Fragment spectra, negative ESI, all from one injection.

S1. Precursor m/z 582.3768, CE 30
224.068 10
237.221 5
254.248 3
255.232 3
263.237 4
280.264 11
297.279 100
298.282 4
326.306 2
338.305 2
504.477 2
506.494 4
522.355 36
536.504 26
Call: Tentatively the lipid LPC 19:0 (C27H56NO7P, [M+HCOO]-). Confidence 0.69. The spectrum may be mixed. Observed at 6.8 min.
Assigned peaks: 224.068: C7H15NO5P-; 237.221: C16H29O-; 280.264: C18H34NO-; 297.279: C19H37O2-; 522.355: C26H53NO7P-

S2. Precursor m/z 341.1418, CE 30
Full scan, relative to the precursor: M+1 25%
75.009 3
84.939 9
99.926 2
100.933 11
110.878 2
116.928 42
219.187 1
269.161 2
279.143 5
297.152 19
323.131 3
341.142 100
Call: Precursor loses CO2 to 297.152. Observed at 6.8 min.

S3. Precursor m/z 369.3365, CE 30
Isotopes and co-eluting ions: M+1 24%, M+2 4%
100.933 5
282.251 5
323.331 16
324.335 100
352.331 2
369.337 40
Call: Ion formula probably C23H45O3-. Much of the strong signal is not assigned to this ion. Observed at 6.8 min.

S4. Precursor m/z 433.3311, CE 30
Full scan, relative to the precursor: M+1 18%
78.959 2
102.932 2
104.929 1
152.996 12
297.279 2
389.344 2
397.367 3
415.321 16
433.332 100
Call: Ion formula C27H45O4-; adduct and structure open. This scan alone may not settle the call. Observed at 6.9 min.

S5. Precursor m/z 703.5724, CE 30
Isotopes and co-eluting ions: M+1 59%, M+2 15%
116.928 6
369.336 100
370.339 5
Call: Tentative formulas, best first: C40H79O9- (score 0.67, explains 52%). Observed at 6.9 min.

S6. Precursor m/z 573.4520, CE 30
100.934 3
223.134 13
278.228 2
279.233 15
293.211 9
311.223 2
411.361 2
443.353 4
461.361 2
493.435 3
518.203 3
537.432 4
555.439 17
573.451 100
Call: No confident match or formula. The spectrum may be mixed. Observed at 7.0 min.

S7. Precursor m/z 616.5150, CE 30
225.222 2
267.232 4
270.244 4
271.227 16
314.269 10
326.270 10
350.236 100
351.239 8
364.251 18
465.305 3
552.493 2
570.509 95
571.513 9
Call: Ion formula C35H70NO7-; adduct and structure open. Confidence 0.99. The spectrum may be mixed. Observed at 7.0 min.
Assigned peaks: 271.227: C16H31O3-; 314.269: C18H36NO3-; 326.270: C19H36NO3-; 570.509: C34H68NO5-

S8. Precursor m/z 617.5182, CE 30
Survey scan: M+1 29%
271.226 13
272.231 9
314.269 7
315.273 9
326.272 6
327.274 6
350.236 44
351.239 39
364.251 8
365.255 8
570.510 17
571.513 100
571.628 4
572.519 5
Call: Ion formula C35H70NO7-; adduct and structure open. What was isolated is the M+1 isotope of that ion. Observed at 7.0 min.

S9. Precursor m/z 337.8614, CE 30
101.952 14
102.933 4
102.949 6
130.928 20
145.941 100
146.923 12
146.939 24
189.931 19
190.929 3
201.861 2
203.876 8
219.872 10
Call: Likely inorganic or metal-containing ion. Confidence 0.80. Observed at 7.4 min.

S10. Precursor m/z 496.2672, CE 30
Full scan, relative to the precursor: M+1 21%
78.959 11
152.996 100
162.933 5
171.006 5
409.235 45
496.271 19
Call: Likely the lipid LPS 16:0 (C22H44NO9P, [M-H]-). Confidence 0.86. Observed at 7.5 min.
Assigned peaks: 78.959: O3P-; 152.996: C3H6O5P-; 171.006: C3H8O6P-; 409.235: C19H38O7P-; 496.271: precursor

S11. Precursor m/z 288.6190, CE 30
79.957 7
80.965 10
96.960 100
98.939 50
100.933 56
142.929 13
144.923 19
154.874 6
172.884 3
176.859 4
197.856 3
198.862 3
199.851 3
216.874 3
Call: Likely multiply charged ion. This ion alone may not settle the call. Confidence 0.90. Observed at 7.5 min.

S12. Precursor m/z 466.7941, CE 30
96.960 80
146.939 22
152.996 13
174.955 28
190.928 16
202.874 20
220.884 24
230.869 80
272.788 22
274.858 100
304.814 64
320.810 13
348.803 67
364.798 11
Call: Likely inorganic or metal-containing ion. Confidence 0.80. The spectrum may be mixed. Observed at 7.5 min.

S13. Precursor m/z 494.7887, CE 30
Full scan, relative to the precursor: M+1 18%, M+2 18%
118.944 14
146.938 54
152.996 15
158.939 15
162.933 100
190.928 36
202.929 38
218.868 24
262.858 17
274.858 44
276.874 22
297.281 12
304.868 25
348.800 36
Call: Likely inorganic or metal-containing ion. Confidence 0.80. Observed at 7.5 min.

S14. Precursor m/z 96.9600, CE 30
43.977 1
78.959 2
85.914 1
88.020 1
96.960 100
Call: Ion formula probably HO4S-. May be an in-source fragment. Observed at 7.6 min.

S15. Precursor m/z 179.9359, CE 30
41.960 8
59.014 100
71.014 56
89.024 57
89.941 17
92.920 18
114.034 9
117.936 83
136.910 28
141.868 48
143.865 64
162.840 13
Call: Not annotated. Observed at 7.9 min.

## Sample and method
Species: Mus musculus
Instrument: Thermo Orbitrap Exploris 120
Sample metadata: treatment: saline control (gavage); extract: 80% methanol-water; time: 8 weeks; dose: 0 mg/kg; material: ileal contents; strain: C57BL/6J
Project: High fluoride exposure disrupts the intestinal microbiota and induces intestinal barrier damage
